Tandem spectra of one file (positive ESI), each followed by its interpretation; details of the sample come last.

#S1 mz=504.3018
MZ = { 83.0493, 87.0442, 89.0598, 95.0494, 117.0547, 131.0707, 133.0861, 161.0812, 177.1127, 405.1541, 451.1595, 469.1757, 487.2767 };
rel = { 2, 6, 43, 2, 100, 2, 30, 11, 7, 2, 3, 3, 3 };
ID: [M+NH4]+ of C21H42O12, probably COC(=O)COCCOCCOCCOCCOCCOCCOCCOCCOCCO. Likely class: Carboxylic acids and derivatives. Eluted at 279 s.
Assigned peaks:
87.0442 C4H7O2+
89.0598 C4H9O2+
117.0547 C5H9O3+
133.0861 C6H13O3+
161.0812 C7H13O4+
177.1127 C8H17O4+
Possible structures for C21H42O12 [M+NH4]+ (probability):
COC(=O)COCCOCCOCCOCCOCCOCCOCCOCCOCCO 0.76
none of these 0.24

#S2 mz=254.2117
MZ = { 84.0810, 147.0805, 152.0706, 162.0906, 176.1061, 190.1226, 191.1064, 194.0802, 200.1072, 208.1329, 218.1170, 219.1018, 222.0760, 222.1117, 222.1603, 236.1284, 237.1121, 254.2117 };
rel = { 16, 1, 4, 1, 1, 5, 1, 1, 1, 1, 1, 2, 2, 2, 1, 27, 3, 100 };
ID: Ion formula probably C15H28NO2+. The call may need more than this one scan. Eluted at 282 s.

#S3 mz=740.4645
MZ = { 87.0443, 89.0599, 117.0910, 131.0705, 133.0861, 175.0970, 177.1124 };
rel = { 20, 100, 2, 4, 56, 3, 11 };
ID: [M+NH4]+ of C32H66O17, probably HO-PEG16-OH, OCCOCCOCCOCCOCCOCCOCCOCCOCCOCCOCCOCCOCCOCCOCCOCCO. Likely class: Organooxygen compounds. Eluted at 287 s.
Assigned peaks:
87.0443 C4H7O2+
89.0599 C4H9O2+
131.0705 C6H11O3+
133.0861 C6H13O3+
177.1124 C8H17O4+
Possible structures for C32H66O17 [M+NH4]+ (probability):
HO-PEG16-OH, OCCOCCOCCOCCOCCOCCOCCOCCOCCOCCOCCOCCOCCOCCOCCOCCO 0.84
none of these 0.16

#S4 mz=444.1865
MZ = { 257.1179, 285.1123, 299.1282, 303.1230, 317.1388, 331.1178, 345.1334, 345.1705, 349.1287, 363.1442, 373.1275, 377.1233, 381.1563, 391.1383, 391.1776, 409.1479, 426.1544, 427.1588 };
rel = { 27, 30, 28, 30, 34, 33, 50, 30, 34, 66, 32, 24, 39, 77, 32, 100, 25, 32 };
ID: Likely formula C20H26O10 ([M+NH4]+, ion C20H30NO10+). Eluted at 289 s.
Assigned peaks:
285.1123 C17H17O4+
299.1282 C18H19O4+
303.1230 C17H19O5+
317.1388 C18H21O5+
331.1178 C18H19O6+
345.1334 C19H21O6+ loss of CH9NO4
349.1287 C18H21O7+ loss of C2H9NO3
363.1442 C19H23O7+ loss of CH7NO3
377.1233 C19H21O8+ loss of CH9NO2
391.1383 C20H23O8+ loss of 2 H2O + NH3

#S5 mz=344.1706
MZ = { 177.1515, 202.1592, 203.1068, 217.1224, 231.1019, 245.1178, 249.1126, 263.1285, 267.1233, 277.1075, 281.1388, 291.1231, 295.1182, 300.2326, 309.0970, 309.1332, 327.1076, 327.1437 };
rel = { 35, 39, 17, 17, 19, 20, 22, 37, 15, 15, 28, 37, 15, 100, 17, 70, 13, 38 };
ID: The ion is C16H26NO7+. Eluted at 291 s.
Assigned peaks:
177.1515 C12H19N+•
202.1592 C14H20N+
203.1068 C13H15O2+
217.1224 C14H17O2+
231.1019 C14H15O3+
245.1178 C15H17O3+ loss of CH9NO4
249.1126 C14H17O4+ loss of C2H9NO3
263.1285 C15H19O4+ loss of CH7NO3
267.1233 C14H19O5+ loss of C2H7NO2
277.1075 C15H17O5+ loss of CH9NO2
281.1388 C15H21O5+ loss of CH5NO2
291.1231 C16H19O5+ loss of 2 H2O + NH3
295.1182 C15H19O6+ loss of CH7NO
309.1332 C16H21O6+ loss of H2O + NH3
327.1437 C16H23O7+ loss of NH3

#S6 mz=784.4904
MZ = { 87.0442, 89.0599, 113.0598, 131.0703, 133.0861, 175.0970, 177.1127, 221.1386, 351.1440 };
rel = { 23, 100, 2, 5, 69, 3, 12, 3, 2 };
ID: [M+NH4]+ of C34H70O18, probably HO-PEG17-OH, OCCOCCOCCOCCOCCOCCOCCOCCOCCOCCOCCOCCOCCOCCOCCOCCOCCO. Likely class: Organooxygen compounds. Eluted at 297 s.
Assigned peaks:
87.0442 C4H7O2+
89.0599 C4H9O2+
131.0703 C6H11O3+
133.0861 C6H13O3+
177.1127 C8H17O4+
Possible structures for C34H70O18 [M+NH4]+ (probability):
HO-PEG17-OH, OCCOCCOCCOCCOCCOCCOCCOCCOCCOCCOCCOCCOCCOCCOCCOCCOCCO 0.87
none of these 0.13

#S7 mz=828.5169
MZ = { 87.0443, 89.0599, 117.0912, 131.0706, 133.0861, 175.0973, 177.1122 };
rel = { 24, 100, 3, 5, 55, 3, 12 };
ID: [M+NH4]+ of C36H74O19, probably OCCOCCOCCOCCOCCOCCOCCOCCOCCOCCOCCOCCOCCOCCOCCOCCOCCOCCO. Likely class: Organooxygen compounds. Eluted at 303 s.
Assigned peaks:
87.0443 C4H7O2+
89.0599 C4H9O2+
131.0706 C6H11O3+
133.0861 C6H13O3+
177.1122 C8H17O4+
Possible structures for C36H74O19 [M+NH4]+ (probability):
OCCOCCOCCOCCOCCOCCOCCOCCOCCOCCOCCOCCOCCOCCOCCOCCOCCOCCO 0.70
none of these 0.30

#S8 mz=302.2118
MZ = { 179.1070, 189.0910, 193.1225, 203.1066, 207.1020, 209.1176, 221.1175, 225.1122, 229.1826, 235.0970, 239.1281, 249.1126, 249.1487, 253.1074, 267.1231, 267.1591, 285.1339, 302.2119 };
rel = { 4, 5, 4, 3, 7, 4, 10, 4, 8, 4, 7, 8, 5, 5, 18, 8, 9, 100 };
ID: No annotation. Eluted at 304 s.

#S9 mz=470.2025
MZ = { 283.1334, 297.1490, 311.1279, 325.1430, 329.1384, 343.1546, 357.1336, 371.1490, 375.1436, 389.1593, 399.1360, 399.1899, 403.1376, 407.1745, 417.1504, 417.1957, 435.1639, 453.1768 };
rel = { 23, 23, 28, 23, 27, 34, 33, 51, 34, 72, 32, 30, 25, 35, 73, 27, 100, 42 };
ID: The ion is C22H32NO10+. Eluted at 313 s.
Assigned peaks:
297.1490 C19H21O3+
311.1279 C19H19O4+
325.1430 C20H21O4+
329.1384 C19H21O5+
343.1546 C20H23O5+
357.1336 C20H21O6+
371.1490 C21H23O6+ loss of CH9NO4
375.1436 C20H23O7+ loss of C2H9NO3
389.1593 C21H25O7+ loss of CH7NO3
399.1899 C19H29NO8+•
453.1768 C22H29O10+ loss of NH3

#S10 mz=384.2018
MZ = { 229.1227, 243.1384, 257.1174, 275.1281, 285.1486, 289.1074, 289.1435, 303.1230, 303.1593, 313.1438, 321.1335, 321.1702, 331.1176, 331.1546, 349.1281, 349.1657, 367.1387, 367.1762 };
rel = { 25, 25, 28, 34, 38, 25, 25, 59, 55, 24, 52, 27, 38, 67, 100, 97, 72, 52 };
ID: Likely formula C19H26O7 ([M+NH4]+, ion C19H30NO7+). Eluted at 315 s.
Assigned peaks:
243.1384 C16H19O2+
257.1174 C16H17O3+
275.1281 C16H19O4+
285.1486 C18H21O3+ loss of CH9NO4
289.1074 C16H17O5+ loss of C3H13NO2
289.1435 C17H21O4+ loss of C2H9NO3
303.1230 C17H19O5+ loss of C2H11NO2
303.1593 C18H23O4+ loss of CH7NO3
313.1438 C19H21O4+ loss of H9NO3
321.1335 C17H21O6+ loss of C2H9NO
321.1702 C18H25O5+ loss of CH5NO2
331.1546 C19H23O5+ loss of 2 H2O + NH3
349.1657 C19H25O6+ loss of H2O + NH3
367.1762 C19H27O7+ loss of NH3

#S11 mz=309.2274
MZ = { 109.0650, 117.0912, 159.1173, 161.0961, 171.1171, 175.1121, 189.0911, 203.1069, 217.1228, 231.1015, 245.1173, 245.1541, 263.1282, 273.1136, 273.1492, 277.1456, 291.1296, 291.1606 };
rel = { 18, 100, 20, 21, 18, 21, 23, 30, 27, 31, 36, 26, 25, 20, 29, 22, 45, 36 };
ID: Likely formula C15H32O6 ([M+H]+, ion C15H33O6+). Some main peaks are unassigned, so the spectrum may be mixed. Eluted at 322 s.

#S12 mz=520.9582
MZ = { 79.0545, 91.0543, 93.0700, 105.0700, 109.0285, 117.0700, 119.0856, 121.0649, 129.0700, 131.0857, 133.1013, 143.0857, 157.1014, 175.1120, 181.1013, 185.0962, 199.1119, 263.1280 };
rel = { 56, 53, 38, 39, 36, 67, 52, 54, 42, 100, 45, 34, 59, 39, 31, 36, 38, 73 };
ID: Fragments with one fitting formula: 157.1014 C12H13+, 143.0857 C11H11+, 133.1013 C10H13+, 131.0857 C10H11+, 129.0700 C10H9+, 121.0649 C8H9O+, 119.0856 C9H11+, 117.0700 C9H9+, 109.0285 C6H5O2+, 105.0700 C8H9+, 93.0700 C7H9+, 91.0543 C7H7+, 79.0545 C6H7+. Commonly read as 91.0543 (benzyl or tropylium), though other structures fit. Eluted at 325 s.

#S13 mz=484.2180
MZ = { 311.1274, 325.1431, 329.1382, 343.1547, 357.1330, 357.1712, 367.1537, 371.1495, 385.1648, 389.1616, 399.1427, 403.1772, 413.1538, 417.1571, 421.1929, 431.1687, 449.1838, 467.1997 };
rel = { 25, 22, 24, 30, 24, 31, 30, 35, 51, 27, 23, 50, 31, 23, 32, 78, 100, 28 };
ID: Likely formula C23H30O10 ([M+NH4]+, ion C23H34NO10+). Eluted at 332 s.

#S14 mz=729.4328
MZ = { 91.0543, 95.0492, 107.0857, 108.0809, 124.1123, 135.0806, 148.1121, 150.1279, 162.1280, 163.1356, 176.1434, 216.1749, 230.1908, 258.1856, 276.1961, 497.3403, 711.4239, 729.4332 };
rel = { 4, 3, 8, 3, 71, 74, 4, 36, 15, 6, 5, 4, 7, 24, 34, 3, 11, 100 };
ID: Ion formula probably C40H61N2O10+. Eluted at 333 s.
Assigned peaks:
91.0543 C7H7+
95.0492 C6H7O+
107.0857 C8H11+
124.1123 C8H14N+
135.0806 C9H11O+
148.1121 C10H14N+
150.1279 C10H16N+
162.1280 C11H16N+
176.1434 C12H18N+
216.1749 C15H22N+
230.1908 C16H24N+
258.1856 C17H24NO+
276.1961 C17H26NO2+
711.4239 C40H59N2O9+ loss of H2O
729.4332 precursor

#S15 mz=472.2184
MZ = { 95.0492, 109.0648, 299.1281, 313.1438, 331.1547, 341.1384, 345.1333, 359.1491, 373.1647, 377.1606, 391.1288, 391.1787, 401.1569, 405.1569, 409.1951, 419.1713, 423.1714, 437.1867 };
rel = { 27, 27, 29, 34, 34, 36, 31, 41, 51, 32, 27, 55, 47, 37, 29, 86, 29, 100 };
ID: The ion is C22H34NO10+. Eluted at 335 s.
Assigned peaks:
95.0492 C6H7O+
109.0648 C7H9O+
313.1438 C19H21O4+
331.1547 C19H23O5+
341.1384 C20H21O5+
345.1333 C19H21O6+
359.1491 C20H23O6+
373.1647 C21H25O6+ loss of CH9NO4
377.1606 C20H25O7+ loss of C2H9NO3
419.1713 C22H27O8+ loss of 2 H2O + NH3

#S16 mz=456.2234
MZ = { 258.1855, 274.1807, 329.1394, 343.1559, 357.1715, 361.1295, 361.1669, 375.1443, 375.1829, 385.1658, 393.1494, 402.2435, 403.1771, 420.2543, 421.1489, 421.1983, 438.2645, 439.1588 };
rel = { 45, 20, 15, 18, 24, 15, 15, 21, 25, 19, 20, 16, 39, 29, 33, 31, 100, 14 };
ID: The ion is C22H34NO9+. Eluted at 338 s.

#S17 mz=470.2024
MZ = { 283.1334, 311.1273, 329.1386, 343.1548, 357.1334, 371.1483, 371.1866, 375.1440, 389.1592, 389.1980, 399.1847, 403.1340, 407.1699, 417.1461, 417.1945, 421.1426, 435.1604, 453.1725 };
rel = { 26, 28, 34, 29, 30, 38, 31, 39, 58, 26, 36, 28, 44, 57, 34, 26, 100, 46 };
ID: Likely formula C22H28O10 ([M+NH4]+, ion C22H32NO10+). Eluted at 339 s.
Assigned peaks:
311.1273 C19H19O4+
329.1386 C19H21O5+
343.1548 C20H23O5+
357.1334 C20H21O6+
371.1483 C21H23O6+ loss of CH9NO4
375.1440 C20H23O7+ loss of C2H9NO3
389.1592 C21H25O7+ loss of CH7NO3
407.1699 C21H27O8+ loss of CH5NO2

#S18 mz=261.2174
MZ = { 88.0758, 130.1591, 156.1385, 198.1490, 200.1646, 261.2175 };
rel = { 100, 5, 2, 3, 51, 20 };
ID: Ion formula probably C13H29N2O3+. Eluted at 340 s.
Assigned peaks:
88.0758 C4H10NO+
130.1591 C8H20N+
200.1646 C11H22NO2+ loss of C2H7NO
261.2175 precursor

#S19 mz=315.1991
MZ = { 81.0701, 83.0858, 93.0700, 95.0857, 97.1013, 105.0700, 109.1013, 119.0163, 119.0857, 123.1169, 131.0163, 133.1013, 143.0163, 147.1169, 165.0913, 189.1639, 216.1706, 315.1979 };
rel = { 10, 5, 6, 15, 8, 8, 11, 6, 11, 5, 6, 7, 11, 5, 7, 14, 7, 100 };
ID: Fragments with one fitting formula: 123.1169 C9H15+, 109.1013 C8H13+, 105.0700 C8H9+, 97.1013 C7H13+, 95.0857 C7H11+, 93.0700 C7H9+, 83.0858 C6H11+, 81.0701 C6H9+. Ranked ion formulas (unconfirmed): C17H31O3S+, score 0.38. Eluted at 343 s.

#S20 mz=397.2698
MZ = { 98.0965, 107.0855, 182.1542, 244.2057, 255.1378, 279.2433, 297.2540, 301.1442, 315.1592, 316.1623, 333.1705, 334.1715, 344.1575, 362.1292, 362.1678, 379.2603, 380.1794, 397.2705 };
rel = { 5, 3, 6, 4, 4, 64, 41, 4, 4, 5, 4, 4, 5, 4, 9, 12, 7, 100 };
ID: Likely formula C21H36N2O5 ([M+H]+, ion C21H37N2O5+). Eluted at 345 s.
Assigned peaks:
98.0965 C6H12N+
107.0855 C8H11+
182.1542 C11H20NO+
244.2057 C17H26N+
279.2433 C17H31N2O+
297.2540 C17H33N2O2+
379.2603 C21H35N2O4+ loss of H2O
397.2705 precursor

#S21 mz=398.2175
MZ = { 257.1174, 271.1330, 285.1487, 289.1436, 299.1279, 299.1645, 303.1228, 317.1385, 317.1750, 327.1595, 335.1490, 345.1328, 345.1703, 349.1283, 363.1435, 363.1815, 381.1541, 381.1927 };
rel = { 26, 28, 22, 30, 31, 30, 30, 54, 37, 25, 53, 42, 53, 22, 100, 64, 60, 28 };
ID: Likely formula C20H28O7 ([M+NH4]+, ion C20H32NO7+). Eluted at 348 s.
Assigned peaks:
271.1330 C17H19O3+
285.1487 C18H21O3+
289.1436 C17H21O4+
299.1279 C18H19O4+ loss of C2H13NO3
299.1645 C19H23O3+ loss of CH9NO4
303.1228 C17H19O5+ loss of C3H13NO2
317.1385 C18H21O5+ loss of C2H11NO2
317.1750 C19H25O4+ loss of CH7NO3
327.1595 C20H23O4+ loss of H9NO3
335.1490 C18H23O6+ loss of C2H9NO
345.1703 C20H25O5+ loss of 2 H2O + NH3
363.1815 C20H27O6+ loss of H2O + NH3

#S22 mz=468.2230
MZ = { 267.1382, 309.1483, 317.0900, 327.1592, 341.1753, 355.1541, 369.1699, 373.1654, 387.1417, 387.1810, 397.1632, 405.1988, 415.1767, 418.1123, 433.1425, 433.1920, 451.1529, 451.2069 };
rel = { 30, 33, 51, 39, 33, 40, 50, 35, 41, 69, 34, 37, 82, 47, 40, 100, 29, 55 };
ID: The ion is C23H34NO9+. Eluted at 354 s.
Assigned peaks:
309.1483 C20H21O3+
327.1592 C20H23O4+
341.1753 C21H25O4+
355.1541 C21H23O5+
369.1699 C22H25O5+ loss of CH9NO4
373.1654 C21H25O6+ loss of C2H9NO3
387.1810 C22H27O6+ loss of CH7NO3
405.1988 C18H31NO9+•
415.1767 C23H27O7+ loss of 2 H2O + NH3

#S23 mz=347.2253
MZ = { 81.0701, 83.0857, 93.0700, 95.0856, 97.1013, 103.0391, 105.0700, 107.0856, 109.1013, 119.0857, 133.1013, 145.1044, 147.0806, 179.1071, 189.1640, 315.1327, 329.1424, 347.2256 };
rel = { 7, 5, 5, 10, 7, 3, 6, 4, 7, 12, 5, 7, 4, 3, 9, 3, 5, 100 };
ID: Fragments with one fitting formula: 133.1013 C10H13+, 119.0857 C9H11+, 109.1013 C8H13+, 107.0856 C8H11+, 105.0700 C8H9+, 103.0391 C4H7O3+, 97.1013 C7H13+, 95.0856 C7H11+, 93.0700 C7H9+, 83.0857 C6H11+, 81.0701 C6H9+. Ranked ion formulas (unconfirmed): C18H35O4S+, score 0.31. Eluted at 359 s.

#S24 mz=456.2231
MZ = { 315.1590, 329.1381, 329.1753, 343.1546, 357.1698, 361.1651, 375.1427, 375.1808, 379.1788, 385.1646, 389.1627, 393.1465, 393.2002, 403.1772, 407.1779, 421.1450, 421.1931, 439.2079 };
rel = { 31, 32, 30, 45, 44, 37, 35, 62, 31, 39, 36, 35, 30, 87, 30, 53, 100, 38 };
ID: The ion is C22H34NO9+. Eluted at 362 s.
Assigned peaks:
315.1590 C19H23O4+
329.1381 C19H21O5+
329.1753 C20H25O4+
343.1546 C20H23O5+
357.1698 C21H25O5+ loss of CH9NO4
361.1651 C20H25O6+ loss of C2H9NO3
375.1808 C21H27O6+ loss of CH7NO3
385.1646 C22H25O6+ loss of H9NO3

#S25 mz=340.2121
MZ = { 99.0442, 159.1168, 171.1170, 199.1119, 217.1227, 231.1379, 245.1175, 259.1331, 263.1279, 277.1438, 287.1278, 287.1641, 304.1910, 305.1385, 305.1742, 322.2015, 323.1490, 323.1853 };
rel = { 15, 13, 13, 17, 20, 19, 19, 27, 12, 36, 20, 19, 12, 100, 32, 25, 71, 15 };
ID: Ion formula probably C18H30NO5+. Eluted at 366 s.
Assigned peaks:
99.0442 C5H7O2+
159.1168 C12H15+
171.1170 C13H15+
231.1379 C15H19O2+
245.1175 C15H17O3+ loss of C3H13NO2
259.1331 C16H19O3+ loss of C2H11NO2
263.1279 C15H19O4+ loss of C3H11NO
277.1438 C16H21O4+ loss of C2H9NO
287.1641 C18H23O3+ loss of 2 H2O + NH3
304.1910 C18H26NO3+ loss of 2 H2O
305.1742 C18H25O4+ loss of H2O + NH3
322.2015 C18H28NO4+ loss of H2O
323.1853 C18H27O5+ loss of NH3

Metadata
Source given for the study: Ocean Environmental Samples
MS platform: Q Exactive
Sample: method: Q Exactive LC-MS
Title: 220420 PlumesBlooms EnvMetabOrbi
Accession: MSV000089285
